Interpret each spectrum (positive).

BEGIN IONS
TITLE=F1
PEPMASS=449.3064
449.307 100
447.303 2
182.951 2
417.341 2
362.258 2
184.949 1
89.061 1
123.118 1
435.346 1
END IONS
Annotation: Ion formula C28H42NaO3+; adduct and structure open. This ion alone may not settle the call. It comes off at 8.1 min.

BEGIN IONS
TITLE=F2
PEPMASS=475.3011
307.112 100 C16H20O4P+ (loss of C12H24)
251.048 100
363.174 88 C20H28O4P+ (loss of C8H16)
364.175 21
308.114 16
252.054 12
419.241 11
472.365 8
473.346 8
473.315 7
END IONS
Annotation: Likely formula C28H43O4P ([M+H]+, ion C28H44O4P+). Estimated probability 0.89. It comes off at 8.1 min.
Ranked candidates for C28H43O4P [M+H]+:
bis(2,4-ditert-butylphenyl) hydrogen phosphate, CC(C)(C)c1ccc(OP(=O)(O)Oc2ccc(C(C)(C)C)cc2C(C)(C)C)c(C(C)(C)C)c1 (0.30)
bis(2,6-ditert-butylphenyl) hydrogen phosphate, CC(C)(C)c1cccc(C(C)(C)C)c1OP(=O)(O)Oc1c(C(C)(C)C)cccc1C(C)(C)C (0.07)
CC(C)(C)CC(C)(C)c1ccc(OP(=O)(O)Oc2ccc(C(C)(C)CC(C)(C)C)cc2)cc1 (0.04)
bis(3,5-ditert-butylphenyl) hydrogen phosphate, CC(C)(C)c1cc(OP(=O)(O)Oc2cc(C(C)(C)C)cc(C(C)(C)C)c2)cc(C(C)(C)C)c1 (0.03)
something else (0.56)

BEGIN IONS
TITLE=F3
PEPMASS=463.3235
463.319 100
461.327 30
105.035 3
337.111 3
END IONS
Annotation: Tentative composition C29H44NaO3+. This ion alone may not settle the call. It comes off at 8.2 min.

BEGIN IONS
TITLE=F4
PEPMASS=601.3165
601.317 100 C28H51NaO10P+ (precursor)
315.099 39
545.253 17 C24H43NaO10P+ (loss of C4H8)
527.243 14 C24H41NaO9P+ (loss of C4H10O)
259.036 12
499.247 10
471.179 10 C20H33NaO9P+ (loss of C8H18O)
179.069 9
316.102 5
501.262 5
END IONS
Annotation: Likely formula C28H51O10P ([M+Na]+, ion C28H51NaO10P+). This scan alone may not settle the call. Estimated probability 0.77. It comes off at 8.3 min.

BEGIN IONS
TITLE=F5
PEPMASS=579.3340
262.997 100
180.991 50 C4H6O6P+
235.001 32
244.986 19 C8H6O7P+
319.060 16
199.002 9
393.134 9 C16H26O9P+ (loss of C12H26O)
237.055 8
162.980 8 C4H4O5P+
264.000 8
END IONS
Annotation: Likely formula C28H51O10P ([M+H]+, ion C28H52O10P+). This scan alone may not settle the call. Estimated probability 0.74. It comes off at 8.3 min.
Ranked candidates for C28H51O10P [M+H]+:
CCCCOC(=O)CC(C(=O)OCCCC)P(=O)(OCCCC)C(CC(=O)OCCCC)C(=O)OCCCC (in silico) (0.13)
something else (0.87)

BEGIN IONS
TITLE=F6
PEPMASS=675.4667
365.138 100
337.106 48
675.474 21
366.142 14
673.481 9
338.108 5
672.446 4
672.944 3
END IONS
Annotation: Tentative composition C34H68NaO11+. This ion alone may not settle the call. It comes off at 8.4 min.

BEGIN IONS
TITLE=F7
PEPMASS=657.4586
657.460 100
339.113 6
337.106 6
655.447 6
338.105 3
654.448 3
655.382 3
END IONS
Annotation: Tentative composition C34H66NaO10+. This scan alone may not settle the call. It comes off at 8.5 min.

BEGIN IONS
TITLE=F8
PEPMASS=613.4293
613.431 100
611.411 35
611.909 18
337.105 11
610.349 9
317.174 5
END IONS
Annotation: Ion formula C32H62NaO9+; adduct and structure open. This ion alone may not settle the call. It comes off at 8.5 min.

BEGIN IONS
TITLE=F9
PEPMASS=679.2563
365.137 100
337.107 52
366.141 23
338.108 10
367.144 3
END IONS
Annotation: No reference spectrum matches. Candidate ion formulas, none certain: C31H44NaO15+, score 0.10; C28H43N2O17+, score 0.09. It comes off at 8.7 min.

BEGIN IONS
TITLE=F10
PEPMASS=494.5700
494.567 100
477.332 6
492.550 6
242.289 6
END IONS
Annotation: Ion formula C34H72N+; adduct and structure open. This scan alone may not settle the call. It comes off at 8.8 min.

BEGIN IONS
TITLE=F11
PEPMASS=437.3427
437.342 100 C30H45O2+ (precursor)
419.334 4 C30H43O+ (loss of H2O)
149.133 1 C11H17+
173.133 1 C13H17+
187.149 1 C14H19+
215.183 1
420.334 1
159.118 1 C12H15+
191.180 1 C14H23+
189.125 1
END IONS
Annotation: Tentative composition C30H45O2+. Estimated probability 0.75. It comes off at 8.9 min.

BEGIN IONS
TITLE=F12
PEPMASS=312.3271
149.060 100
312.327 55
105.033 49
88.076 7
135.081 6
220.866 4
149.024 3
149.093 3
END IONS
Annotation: Ion formula C20H42NO+; adduct and structure open. This scan alone may not settle the call. It comes off at 8.9 min.

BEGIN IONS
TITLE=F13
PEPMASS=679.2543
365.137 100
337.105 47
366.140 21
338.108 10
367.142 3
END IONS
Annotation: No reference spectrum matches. Candidate ion formulas, none certain: C40H39O10+, score 0.16. It comes off at 9.0 min.

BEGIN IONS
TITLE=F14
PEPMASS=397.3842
147.116 100 C11H15+
176.969 83
397.380 77 C29H49+ (precursor)
161.130 75
109.101 57 C8H13+
133.104 40
135.117 38 C10H15+
175.152 38
236.989 38
149.131 36 C11H17+
END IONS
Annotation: Tentative composition C29H49+. This scan alone may not settle the call. Estimated probability 0.84. It comes off at 9.2 min.

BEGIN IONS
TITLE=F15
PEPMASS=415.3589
415.358 100 C28H47O2+ (precursor)
397.350 22 C28H45O+ (loss of H2O)
379.340 8 C28H43+ (loss of 2 H2O)
159.118 8 C12H15+
157.102 7 C12H13+
253.191 6
95.087 6 C7H11+
145.101 6 C11H13+
271.211 6
137.135 6 C10H17+
END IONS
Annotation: Likely formula C28H46O2 ([M+H]+, ion C28H47O2+). Estimated probability 0.79. It comes off at 9.2 min.
Ranked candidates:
CC(C)C(C)CC(O)C(C)C1CCC2C3=CC=C4CC(O)CCC4(C)C3CCC21C as [M+H]+ (0.29)
22-Hydroxy Vitamin D4, C=C1CCC(O)CC1=CC=C1CCCC2(C)C1CCC2C(C)C(O)CC(C)C(C)C as [M+H]+ (0.05)
cathasterone, CC(C)C(C)CC(O)C(C)C1CCC2C3CC(=O)C4CC(O)CCC4(C)C3CCC12C as [M+H-H2O]+ (0.04)
something else (0.62)

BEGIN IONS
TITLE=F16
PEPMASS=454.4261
270.317 100 C18H40N+ (loss of C10H16O3)
184.133 87 C10H18NO2+
138.128 56 C9H16N+
166.123 38 C10H16NO+
408.423 37 C27H54NO+ (loss of CH2O2)
436.415 22 C28H54NO2+ (loss of H2O)
268.299 20 C18H38N+ (loss of C10H18O3)
271.321 18
437.417 16
409.431 9
END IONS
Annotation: [M+H]+ of C28H55NO3; a weak lead is 10-(octadecylamino)-10-oxodecanoic acid, CCCCCCCCCCCCCCCCCCNC(=O)CCCCCCCCC(=O)O or something close to it. This scan alone may not settle the call. Estimated probability 0.63. It comes off at 9.2 min.
Ranked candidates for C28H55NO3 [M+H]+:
10-(octadecylamino)-10-oxodecanoic acid, CCCCCCCCCCCCCCCCCCNC(=O)CCCCCCCCC(=O)O (0.63)
something else (0.37)

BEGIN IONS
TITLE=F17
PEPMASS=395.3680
145.101 100 C11H13+
159.117 91 C12H15+
395.368 79 C29H47+ (precursor)
133.101 60 C10H13+
147.117 52 C11H15+
157.101 26 C12H13+
131.086 26 C10H11+
105.070 25 C8H9+
109.101 24 C8H13+
161.133 24 C12H17+
END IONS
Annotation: Tentative composition C29H47+. Class: Steroids and steroid derivatives. Estimated probability 0.88. It comes off at 9.3 min.
Ranked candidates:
Ikshusterol, CCC(CCC(C)C1CCC2C3C(O)C=C4CC(O)CCC4(C)C3CCC12C)C(C)C as [M+H-2H2O]+ (0.19)
Stigmast-4-ene-3,6-diol, CCC(CCC(C)C1CCC2C3CC(O)C4=CC(O)CCC4(C)C3CCC12C)C(C)C as [M+H-2H2O]+ (0.04)
CCC(CCC(C)C1CCC2C3C=CC4=CC=CCC4(C)C3CCC12C)C(C)C as [M+H]+ (0.04)
something else (0.73)

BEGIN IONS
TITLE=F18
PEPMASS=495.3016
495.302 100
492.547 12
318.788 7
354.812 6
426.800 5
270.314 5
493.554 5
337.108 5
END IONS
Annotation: Ion formula C29H45NaO3P+; adduct and structure open. This ion alone may not settle the call. It comes off at 9.3 min.

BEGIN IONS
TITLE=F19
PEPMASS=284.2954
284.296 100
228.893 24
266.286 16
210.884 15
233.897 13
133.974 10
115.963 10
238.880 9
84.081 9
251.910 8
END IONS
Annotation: Likely formula C18H37NO ([M+H]+, ion C18H38NO+). It comes off at 9.3 min.

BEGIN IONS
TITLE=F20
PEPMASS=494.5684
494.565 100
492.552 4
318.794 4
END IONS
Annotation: Tentative composition C34H72N+. It comes off at 9.4 min.

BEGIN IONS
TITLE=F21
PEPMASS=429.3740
429.375 100 C29H49O2+ (precursor)
411.363 20 C29H47O+ (loss of H2O)
175.112 17 C12H15O+
393.354 11 C29H45+ (loss of 2 H2O)
95.086 8 C7H11+
159.116 8 C12H15+
412.367 7
135.117 6 C10H15+
147.117 6 C11H15+
123.117 6 C9H15+
END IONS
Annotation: [M+H]+ of C29H48O2; a weak lead is CCC(CCC(C)C1CCC2C3C(=O)C=C4CC(O)CCC4(C)C3CCC12C)C(C)C or something close to it. Class: Steroids and steroid derivatives. Estimated probability 0.51. It comes off at 9.4 min.
Ranked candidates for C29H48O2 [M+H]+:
CCC(CCC(C)C1CCC2C3C(=O)C=C4CC(O)CCC4(C)C3CCC12C)C(C)C (0.24)
6alpha-hydroxystigmast-4-en-3-one, CCC(CCC(C)C1CCC2C3CC(O)C4=CC(=O)CCC4(C)C3CCC12C)C(C)C (0.10)
CCC(CCC(C)C1CCC2C3C(C=O)=C4CC(O)CCC4(C)C3CCC12C)C(C)C (0.05)
something else (0.61)

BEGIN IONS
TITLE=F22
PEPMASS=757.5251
757.524 100 C42H75N2NaO6P+ (precursor)
505.334 4
447.290 4
389.256 4
175.134 3
621.416 3
117.090 3 C6H13O2+
563.378 3
737.497 2
184.075 2
END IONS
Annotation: Tentative composition C42H75N2NaO6P+. This ion alone may not settle the call. Estimated probability 0.86. It comes off at 9.4 min.

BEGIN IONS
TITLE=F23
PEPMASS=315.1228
149.060 100 C9H9O2+ (loss of C9H10O3)
105.034 38 C7H5O+
150.064 11
106.038 3
117.981 3
95.047 3
END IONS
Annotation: [M+H]+ of C18H18O5; probably Diethylene glycol dibenzoate, O=C(OCCOCCOC(=O)c1ccccc1)c1ccccc1 or a near isomer. Estimated probability 0.89. It comes off at 9.5 min.
Ranked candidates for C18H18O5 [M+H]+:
Diethylene glycol dibenzoate, O=C(OCCOCCOC(=O)c1ccccc1)c1ccccc1 (0.42)
something else (0.58)

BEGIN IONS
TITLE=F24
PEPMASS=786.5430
786.544 100 C44H78NNaO7P+ (precursor)
184.075 10
175.134 4 C9H19O3+
389.252 4
447.289 4
563.378 4
621.421 3 C34H63NaO6P+ (loss of C10H15NO)
117.092 3 C6H13O2+
505.335 3
186.125 3 C11H17NNa+
END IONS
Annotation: Tentative composition C44H78NNaO7P+. This ion alone may not settle the call. Estimated probability 0.80. It comes off at 9.6 min.

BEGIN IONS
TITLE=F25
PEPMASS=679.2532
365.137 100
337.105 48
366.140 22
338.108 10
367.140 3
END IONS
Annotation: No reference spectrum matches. Candidate ion formulas, none certain: C40H39O10+, score 0.14. It comes off at 9.7 min.

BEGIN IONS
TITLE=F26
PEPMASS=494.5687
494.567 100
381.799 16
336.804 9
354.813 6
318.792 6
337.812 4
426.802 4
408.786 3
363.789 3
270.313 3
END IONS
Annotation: Reads as inorganic or metal-containing ion. Estimated probability 0.80. It comes off at 9.8 min.

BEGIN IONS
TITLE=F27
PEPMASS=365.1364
365.137 100 C20H22NaO5+ (precursor)
243.101 6
256.262 4
163.076 3 C10H11O2+
244.100 3
END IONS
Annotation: Tentative composition C20H22NaO5+. This scan alone may not settle the call. Estimated probability 0.89. It comes off at 9.8 min.

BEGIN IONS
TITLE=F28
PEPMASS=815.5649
815.566 100 C46H81NaO8P+ (precursor)
447.293 5
117.090 5 C6H13O2+
505.334 4
621.416 4
186.124 4
175.133 4 C9H19O3+
337.106 3
389.252 3
622.422 3
END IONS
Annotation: Tentative composition C46H81NaO8P+. This ion alone may not settle the call. Estimated probability 0.60. It comes off at 9.8 min.

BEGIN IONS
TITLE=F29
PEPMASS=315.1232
149.060 100 C9H9O2+ (loss of C9H10O3)
105.033 40 C7H5O+
150.062 11
106.039 4
END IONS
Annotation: [M+H]+ of C18H18O5; probably Diethylene glycol dibenzoate, O=C(OCCOCCOC(=O)c1ccccc1)c1ccccc1 or a near isomer. Estimated probability 0.89. It comes off at 9.9 min.
Ranked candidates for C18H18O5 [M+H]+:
Diethylene glycol dibenzoate, O=C(OCCOCCOC(=O)c1ccccc1)c1ccccc1 (0.42)
something else (0.58)

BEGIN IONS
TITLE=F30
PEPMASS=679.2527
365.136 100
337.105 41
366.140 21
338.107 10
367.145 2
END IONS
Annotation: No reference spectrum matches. Candidate ion formulas, none certain: C40H39O10+, score 0.13. It comes off at 10.2 min.

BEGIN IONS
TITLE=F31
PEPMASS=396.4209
396.420 100 C26H54NO+ (precursor)
172.170 7 C10H22NO+
200.199 5 C12H26NO+ (loss of C14H28)
284.298 5 C18H38NO+ (loss of C8H16)
88.077 2 C4H10NO+
105.073 2
228.233 2 C14H30NO+ (loss of C12H24)
326.342 2 C21H44NO+ (loss of C5H10)
133.083 2
145.103 2
END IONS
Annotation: Likely formula C26H53NO ([M+H]+, ion C26H54NO+). This scan alone may not settle the call. Estimated probability 0.87. It comes off at 10.3 min.
Ranked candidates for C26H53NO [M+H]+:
N-octyloctadecanamide, CCCCCCCCCCCCCCCCCC(=O)NCCCCCCCC (0.26)
N-hexadecyldecanamide, CCCCCCCCCCCCCCCCNC(=O)CCCCCCCCC (0.13)
16-methyl-N-octylheptadecanamide, CCCCCCCCNC(=O)CCCCCCCCCCCCCCC(C)C (0.09)
N,N-dimethyltetracosanamide, CCCCCCCCCCCCCCCCCCCCCCCC(=O)N(C)C (0.05)
something else (0.47)

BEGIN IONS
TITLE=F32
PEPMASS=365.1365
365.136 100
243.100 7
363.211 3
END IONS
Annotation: Tentative composition C20H22NaO5+. This scan alone may not settle the call. Estimated probability 0.86. It comes off at 10.3 min.

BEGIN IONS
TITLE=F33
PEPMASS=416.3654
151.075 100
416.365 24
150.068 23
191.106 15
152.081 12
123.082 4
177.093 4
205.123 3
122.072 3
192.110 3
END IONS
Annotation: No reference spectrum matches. Candidate ion formulas, none certain: C26H46N3O+, score 0.33. It comes off at 10.4 min.

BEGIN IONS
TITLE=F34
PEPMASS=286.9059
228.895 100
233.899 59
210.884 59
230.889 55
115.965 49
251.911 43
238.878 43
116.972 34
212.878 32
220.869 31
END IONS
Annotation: Reads as inorganic or metal-containing ion. Estimated probability 0.80. It comes off at 10.4 min.

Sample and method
Organism: Homo sapiens
Instrument: maXis
Preparation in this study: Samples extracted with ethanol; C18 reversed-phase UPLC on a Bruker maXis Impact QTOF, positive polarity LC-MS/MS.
Material: feces
Clinical group: healthy late preterm infant
Method: C18 RP-UPLC maXis Impact positive mode
